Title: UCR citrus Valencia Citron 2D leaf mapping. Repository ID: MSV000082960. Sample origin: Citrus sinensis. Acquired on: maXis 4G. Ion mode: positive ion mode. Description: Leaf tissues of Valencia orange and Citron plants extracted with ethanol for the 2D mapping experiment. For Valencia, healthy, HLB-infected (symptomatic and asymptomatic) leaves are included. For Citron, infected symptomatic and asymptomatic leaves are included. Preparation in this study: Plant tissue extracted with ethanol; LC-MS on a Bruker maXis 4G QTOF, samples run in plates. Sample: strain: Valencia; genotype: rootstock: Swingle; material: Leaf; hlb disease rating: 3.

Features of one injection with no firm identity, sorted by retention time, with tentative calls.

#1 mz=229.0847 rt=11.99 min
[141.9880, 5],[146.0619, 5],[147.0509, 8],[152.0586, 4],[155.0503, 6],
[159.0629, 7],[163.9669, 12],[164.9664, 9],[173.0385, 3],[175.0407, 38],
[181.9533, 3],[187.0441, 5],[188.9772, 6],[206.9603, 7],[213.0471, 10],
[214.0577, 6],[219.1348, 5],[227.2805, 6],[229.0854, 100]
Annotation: Ion formula C14H13O3+; adduct and structure open. This scan alone may not settle the call.

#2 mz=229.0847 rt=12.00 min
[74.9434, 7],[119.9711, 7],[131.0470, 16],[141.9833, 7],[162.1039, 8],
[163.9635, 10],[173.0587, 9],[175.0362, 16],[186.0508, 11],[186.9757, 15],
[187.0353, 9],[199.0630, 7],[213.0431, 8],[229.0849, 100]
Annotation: Ion formula C14H13O3+; adduct and structure open. This scan alone may not settle the call.

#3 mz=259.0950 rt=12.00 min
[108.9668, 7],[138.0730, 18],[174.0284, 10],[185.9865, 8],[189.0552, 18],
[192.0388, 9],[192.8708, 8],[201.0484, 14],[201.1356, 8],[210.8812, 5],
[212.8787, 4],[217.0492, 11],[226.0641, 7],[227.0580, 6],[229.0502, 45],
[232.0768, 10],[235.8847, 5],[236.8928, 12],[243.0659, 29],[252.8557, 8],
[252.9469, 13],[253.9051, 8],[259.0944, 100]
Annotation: Ion formula C15H15O4+; adduct and structure open. This scan alone may not settle the call.

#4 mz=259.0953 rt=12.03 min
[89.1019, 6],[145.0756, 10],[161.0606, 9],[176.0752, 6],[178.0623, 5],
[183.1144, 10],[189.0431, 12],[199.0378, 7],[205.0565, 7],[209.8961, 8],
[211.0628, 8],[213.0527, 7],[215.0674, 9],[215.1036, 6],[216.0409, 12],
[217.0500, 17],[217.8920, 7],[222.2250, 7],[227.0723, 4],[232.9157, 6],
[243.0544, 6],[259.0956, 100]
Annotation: Ion formula C15H15O4+; adduct and structure open. This scan alone may not settle the call.

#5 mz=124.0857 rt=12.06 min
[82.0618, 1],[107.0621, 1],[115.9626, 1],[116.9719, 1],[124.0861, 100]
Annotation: Best ion formula, uncertain: C6H10N3+. This scan alone may not settle the call.

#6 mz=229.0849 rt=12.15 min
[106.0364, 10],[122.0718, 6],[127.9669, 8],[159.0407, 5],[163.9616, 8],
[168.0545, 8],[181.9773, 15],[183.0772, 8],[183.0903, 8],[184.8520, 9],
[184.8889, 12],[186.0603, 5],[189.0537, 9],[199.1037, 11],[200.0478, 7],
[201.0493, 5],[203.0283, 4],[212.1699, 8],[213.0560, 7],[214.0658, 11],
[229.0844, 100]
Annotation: Ion formula C14H13O3+; adduct and structure open. This scan alone may not settle the call.

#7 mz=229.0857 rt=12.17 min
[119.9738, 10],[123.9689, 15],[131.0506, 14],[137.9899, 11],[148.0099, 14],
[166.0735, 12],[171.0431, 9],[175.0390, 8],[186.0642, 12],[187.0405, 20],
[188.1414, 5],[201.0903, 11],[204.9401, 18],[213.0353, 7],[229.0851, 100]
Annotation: Best ion formula, uncertain: C14H13O3+.

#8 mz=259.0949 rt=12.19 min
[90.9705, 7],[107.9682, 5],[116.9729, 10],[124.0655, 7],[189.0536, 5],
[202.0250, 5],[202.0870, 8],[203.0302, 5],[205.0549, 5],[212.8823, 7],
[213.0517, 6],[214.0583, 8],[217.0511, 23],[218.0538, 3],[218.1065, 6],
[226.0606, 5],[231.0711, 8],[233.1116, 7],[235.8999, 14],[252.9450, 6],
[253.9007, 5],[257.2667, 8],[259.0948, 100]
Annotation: Ion formula C15H15O4+; adduct and structure open. This scan alone may not settle the call.

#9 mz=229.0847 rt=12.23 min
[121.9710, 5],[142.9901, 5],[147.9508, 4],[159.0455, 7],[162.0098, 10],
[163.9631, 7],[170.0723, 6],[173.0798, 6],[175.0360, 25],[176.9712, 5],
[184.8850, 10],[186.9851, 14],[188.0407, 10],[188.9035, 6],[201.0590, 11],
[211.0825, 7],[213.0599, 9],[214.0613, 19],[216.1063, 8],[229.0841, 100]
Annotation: Ion formula C14H13O3+; adduct and structure open. This scan alone may not settle the call.

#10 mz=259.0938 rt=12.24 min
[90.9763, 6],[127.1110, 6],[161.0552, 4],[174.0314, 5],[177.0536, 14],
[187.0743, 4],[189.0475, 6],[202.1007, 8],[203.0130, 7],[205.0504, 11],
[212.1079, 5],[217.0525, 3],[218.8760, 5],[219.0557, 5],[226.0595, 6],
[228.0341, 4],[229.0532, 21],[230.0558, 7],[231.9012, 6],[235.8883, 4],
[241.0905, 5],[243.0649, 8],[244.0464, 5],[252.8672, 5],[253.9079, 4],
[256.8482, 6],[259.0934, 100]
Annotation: Ion formula C15H15O4+; adduct and structure open. This scan alone may not settle the call.

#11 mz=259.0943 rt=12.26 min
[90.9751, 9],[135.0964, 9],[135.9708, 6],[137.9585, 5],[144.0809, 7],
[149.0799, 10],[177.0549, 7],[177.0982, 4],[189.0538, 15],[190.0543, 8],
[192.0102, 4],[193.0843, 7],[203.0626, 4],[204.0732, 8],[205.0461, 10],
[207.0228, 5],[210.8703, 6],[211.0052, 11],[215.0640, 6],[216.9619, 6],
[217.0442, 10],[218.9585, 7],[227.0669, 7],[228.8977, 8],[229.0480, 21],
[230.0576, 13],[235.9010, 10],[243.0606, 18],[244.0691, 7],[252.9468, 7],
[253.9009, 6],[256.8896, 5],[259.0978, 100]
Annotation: Neutral losses: CH4O to 227.0669, C3H6 to 217.0442.

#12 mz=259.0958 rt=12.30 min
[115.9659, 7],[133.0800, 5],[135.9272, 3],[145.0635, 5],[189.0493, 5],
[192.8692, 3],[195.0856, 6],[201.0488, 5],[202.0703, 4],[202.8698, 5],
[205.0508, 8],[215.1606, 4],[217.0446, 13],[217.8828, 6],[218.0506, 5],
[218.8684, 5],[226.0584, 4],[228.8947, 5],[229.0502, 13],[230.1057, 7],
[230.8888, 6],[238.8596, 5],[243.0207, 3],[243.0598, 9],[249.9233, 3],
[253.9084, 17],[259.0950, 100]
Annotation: Ion formula C15H15O4+; adduct and structure open. This scan alone may not settle the call.

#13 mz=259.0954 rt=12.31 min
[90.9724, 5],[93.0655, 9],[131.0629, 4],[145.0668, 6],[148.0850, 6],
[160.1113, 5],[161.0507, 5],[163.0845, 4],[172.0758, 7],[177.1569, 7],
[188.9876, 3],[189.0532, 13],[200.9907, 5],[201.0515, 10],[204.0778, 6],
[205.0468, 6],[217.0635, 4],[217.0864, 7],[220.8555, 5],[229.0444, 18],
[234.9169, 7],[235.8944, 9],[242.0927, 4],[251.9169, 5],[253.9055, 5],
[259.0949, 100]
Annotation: Ion formula C15H15O4+; adduct and structure open. This scan alone may not settle the call.

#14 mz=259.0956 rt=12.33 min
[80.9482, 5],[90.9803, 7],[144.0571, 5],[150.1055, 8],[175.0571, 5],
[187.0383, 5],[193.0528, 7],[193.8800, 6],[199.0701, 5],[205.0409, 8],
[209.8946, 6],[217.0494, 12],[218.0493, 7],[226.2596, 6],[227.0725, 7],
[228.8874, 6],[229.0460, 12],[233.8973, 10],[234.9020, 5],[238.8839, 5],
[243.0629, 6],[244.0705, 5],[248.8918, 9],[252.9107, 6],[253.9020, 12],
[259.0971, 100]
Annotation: Best ion formula, uncertain: C15H15O4+.

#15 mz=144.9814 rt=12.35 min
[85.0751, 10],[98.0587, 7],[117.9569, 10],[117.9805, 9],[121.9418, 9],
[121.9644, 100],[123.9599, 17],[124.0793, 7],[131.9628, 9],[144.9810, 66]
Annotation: Reads as inorganic or metal-containing ion.

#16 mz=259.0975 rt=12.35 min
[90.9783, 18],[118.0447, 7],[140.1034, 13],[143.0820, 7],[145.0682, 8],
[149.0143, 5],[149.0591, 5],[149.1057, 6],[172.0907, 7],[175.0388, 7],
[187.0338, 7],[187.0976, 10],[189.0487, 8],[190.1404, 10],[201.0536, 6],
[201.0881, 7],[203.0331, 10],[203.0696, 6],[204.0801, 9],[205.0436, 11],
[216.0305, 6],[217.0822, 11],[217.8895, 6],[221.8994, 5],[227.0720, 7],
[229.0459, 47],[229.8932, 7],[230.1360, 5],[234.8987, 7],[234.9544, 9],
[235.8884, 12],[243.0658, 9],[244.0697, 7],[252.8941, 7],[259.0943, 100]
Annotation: Best ion formula, uncertain: C15H15O4+.
